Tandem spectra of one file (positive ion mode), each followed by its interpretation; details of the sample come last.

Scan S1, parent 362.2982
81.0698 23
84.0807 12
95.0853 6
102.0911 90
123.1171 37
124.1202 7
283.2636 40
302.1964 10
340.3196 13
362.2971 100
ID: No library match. No confident formula. Small ions: 123.1171 C9H15+, 102.0911 C5H12NO+, 95.0853 C7H11+, 84.0807 C5H10N+, 81.0698 C6H9+. tR 13.1 min.

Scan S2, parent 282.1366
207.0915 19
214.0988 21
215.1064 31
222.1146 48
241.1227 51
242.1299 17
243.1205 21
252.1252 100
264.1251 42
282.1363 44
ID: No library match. No confident formula. Precursor loses H2O to 264.1251, CH2O to 252.1252, C2H4O2 to 222.1146. tR 14.6 min.

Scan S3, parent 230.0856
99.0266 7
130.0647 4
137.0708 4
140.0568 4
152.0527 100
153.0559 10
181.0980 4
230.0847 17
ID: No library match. Tentative formulas, best first: C10H16NO3S+, score 0.38. tR 4.4 min.

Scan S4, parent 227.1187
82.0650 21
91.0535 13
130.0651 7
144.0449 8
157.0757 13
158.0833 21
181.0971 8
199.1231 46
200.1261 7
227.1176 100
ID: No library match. Tentative formulas, best first: C14H15N2O+, score 0.77. If right, neutral C14H14N2O, [M+H]+. Assuming C14H15N2O+: assigned ions: 199.1231 C13H15N2+, 157.0757 C10H9N2+, 144.0449 C9H6NO+, 130.0651 C9H8N+, 91.0535 C7H7+, 82.0650 C5H8N+. Precursor loses CO to 199.1231. tR 7.2 min.

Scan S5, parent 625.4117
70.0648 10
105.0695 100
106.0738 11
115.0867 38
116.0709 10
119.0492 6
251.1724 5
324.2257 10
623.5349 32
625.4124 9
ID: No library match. No confident formula. Small ions: 116.0709 C5H10NO2+, 115.0867 C5H11N2O+, 105.0695 C8H9+, 70.0648 C4H8N+. tR 18.9 min.

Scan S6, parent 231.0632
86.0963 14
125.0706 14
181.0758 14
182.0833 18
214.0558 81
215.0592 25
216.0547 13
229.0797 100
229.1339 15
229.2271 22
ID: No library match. No confident formula. Small ions: 125.0706 C6H9N2O+, 86.0963 C5H12N+. tR 6.1 min.

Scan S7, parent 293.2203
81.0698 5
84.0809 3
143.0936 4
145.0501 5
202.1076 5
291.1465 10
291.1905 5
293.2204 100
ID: The ion is C15H30N2NaO2+. Another ion of the same compound would help confirm this. tR 7.5 min.

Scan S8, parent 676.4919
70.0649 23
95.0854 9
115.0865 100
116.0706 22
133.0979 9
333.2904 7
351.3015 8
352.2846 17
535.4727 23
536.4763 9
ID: Ion formula probably C36H71NO8P+. A better scan would help confirm this. Much of the strong signal is not assigned to this ion. tR 21.7 min.

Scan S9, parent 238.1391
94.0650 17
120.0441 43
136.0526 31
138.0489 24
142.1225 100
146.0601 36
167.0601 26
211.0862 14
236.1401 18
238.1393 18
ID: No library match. No confident formula. Small ions: 94.0650 C6H8N+. tR 6.4 min.

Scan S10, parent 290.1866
123.0658 9
123.1159 5 C9H15+
176.0820 7 C9H10N3O+
204.0773 17 C10H10N3O2+ (loss of C6H14)
205.0838 9 C10H11N3O2+•
247.1330 13
248.1390 56 C13H18N3O2+ (loss of C3H6)
249.1449 9
261.0981 8
290.1864 100 precursor
ID: C16H24N3O2+; most likely C16H23N3O2 as [M+H]+. No structure assigned. tR 7.5 min.

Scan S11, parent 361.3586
123.0916 45 C7H11N2+
124.0949 4
361.3582 100 precursor
ID: C24H45N2+; most likely C24H45N2 as [M]+. No structure assigned. tR 21.4 min.
Possible structures for C24H45N2 [M]+ (probability): CCCCCCCCCCCCCCCCC[n+]1ccc(N(C)C)cc1 (in silico), p=20%; none of these, p=80%

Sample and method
Organism: Burkholderia
Mass spectrometer: impact
This injection: genotype: wild type; medium: LB; extract: ethyl acetate; strain: Burkholderia cenocepacia K56-2
Data set: Burkholderia trimethoprim LB
Keywords: Burkholderia, Trimethoprim
